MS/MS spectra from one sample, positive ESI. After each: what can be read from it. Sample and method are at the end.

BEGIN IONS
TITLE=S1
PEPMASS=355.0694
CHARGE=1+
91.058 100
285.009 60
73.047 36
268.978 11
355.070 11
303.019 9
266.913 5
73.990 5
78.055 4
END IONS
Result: Reads as siloxane background ion. Confidence 0.95. tR 4 s.

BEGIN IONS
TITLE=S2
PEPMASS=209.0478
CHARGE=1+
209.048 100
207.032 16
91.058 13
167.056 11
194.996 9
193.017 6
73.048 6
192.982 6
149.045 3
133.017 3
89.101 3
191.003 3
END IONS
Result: Reads as siloxane background ion. Confidence 0.95. tR 3 s.

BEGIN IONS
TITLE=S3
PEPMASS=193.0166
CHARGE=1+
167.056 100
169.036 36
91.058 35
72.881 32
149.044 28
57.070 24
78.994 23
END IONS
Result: Reads as siloxane background ion. Confidence 0.95. tR 4 s.

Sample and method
Acquired on: Q Exactive HF
Sample: run type: medium control
Study: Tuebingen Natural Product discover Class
Keywords: Natural compounds, Streptomyces
Accession: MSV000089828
